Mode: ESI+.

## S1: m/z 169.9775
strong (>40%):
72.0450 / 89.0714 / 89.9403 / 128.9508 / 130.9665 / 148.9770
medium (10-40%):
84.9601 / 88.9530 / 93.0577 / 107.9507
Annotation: Likely inorganic or metal-containing ion. Confidence 0.80. tR 2.1 min.

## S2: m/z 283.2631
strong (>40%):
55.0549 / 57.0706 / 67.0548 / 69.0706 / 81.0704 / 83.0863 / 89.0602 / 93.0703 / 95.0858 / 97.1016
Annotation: A weak lead: FA 18:1, C18H34O2, [M+H]+. Confidence 0.51. tR 2.2 min.
Peak assignments: 55.0549: C4H7+ | 57.0706: C4H9+ | 67.0548: C5H7+ | 69.0706: C5H9+ | 81.0704: C6H9+ | 83.0863: C6H11+ | 93.0703: C7H9+ (C11H26O2 lost) | 95.0858: C7H11+ (C11H24O2 lost) | 97.1016: C7H13+ (C11H22O2 lost)

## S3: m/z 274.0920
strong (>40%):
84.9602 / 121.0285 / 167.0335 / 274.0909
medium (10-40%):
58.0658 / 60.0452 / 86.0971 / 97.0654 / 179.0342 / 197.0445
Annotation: Tentatively 5-N-Acetyl-2-deoxy-2,3-didehydro-neuraminic acid, CC(=O)NC1C(O)C=C(C(=O)O)OC1C(O)C(O)CO or a related isomer (C11H17NO8, [M+H-H2O]+). Confidence 0.51. tR 2.2 min.
Peak assignments: 58.0658: C3H8N+ | 60.0452: C2H6NO+ | 86.0971: C5H12N+ (C6H4O7 lost) | 97.0654: C6H9O+ (C5H7NO6 lost) | 121.0285: C7H5O2+ (C4H11NO5 lost) | 167.0335: C8H7O4+ (C3H9NO3 lost) | 179.0342: C9H7O4+ (C2H9NO3 lost) | 197.0445: C9H9O5+ (C2H7NO2 lost) | 274.0909: C11H16NO7+ (precursor)
Chance of each structure: 5-N-Acetyl-2-deoxy-2,3-didehydro-neuraminic acid, CC(=O)NC1C(O)C=C(C(=O)O)OC1C(O)C(O)CO as [M+H-H2O]+: 41% | N-acetylneuraminate, CC(=O)NC1C(O)CC(O)(C(=O)O)OC1C(O)C(O)CO as [M+H-2H2O]+: 24% | CC(=O)NC1C2CC(O)(OC1C(O)C(O)CO)C(=O)O2 as [M+H-H2O]+: 7% | something else: 28%

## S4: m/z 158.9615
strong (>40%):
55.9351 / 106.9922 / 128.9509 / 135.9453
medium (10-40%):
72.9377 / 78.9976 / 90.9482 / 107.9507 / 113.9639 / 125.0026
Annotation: Likely inorganic or metal-containing ion. Confidence 0.80. tR 2.2 min.

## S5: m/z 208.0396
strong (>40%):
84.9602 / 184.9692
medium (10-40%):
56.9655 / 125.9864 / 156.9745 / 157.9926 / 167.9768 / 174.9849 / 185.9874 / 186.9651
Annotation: Formula: undetermined. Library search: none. tR 2.2 min.

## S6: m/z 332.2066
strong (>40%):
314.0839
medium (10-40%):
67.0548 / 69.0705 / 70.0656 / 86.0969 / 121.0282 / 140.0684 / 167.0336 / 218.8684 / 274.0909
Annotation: By mass alone: 86.0969 C5H12N+, 70.0656 C4H8N+, 69.0705 C5H9+, 67.0548 C5H7+. Often a marker: 70.0656 (proline immonium); isomers are possible. Formula: undetermined. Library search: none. tR 2.2 min.

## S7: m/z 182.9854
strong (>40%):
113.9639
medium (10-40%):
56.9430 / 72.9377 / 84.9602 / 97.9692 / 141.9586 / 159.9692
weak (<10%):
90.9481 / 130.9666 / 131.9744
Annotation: Likely inorganic or metal-containing ion. Confidence 0.80. tR 2.2 min.

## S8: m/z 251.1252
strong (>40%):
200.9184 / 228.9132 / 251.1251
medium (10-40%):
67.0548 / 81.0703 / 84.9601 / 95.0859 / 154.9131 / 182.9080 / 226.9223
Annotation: Ion formula probably C12H20NaO4+. A better scan would help confirm this. Some main peaks are unassigned, so the spectrum may be mixed. tR 2.2 min.

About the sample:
Organism or sample type: Mus musculus
Acquired on: Q Exactive
Extract: methanol-water (1:1)
Material: heart slices
Latitude and longitude as deposited: 35.19 N, 97.44 W
Method: C8 column, positive mode, Q Exactive
Dataset: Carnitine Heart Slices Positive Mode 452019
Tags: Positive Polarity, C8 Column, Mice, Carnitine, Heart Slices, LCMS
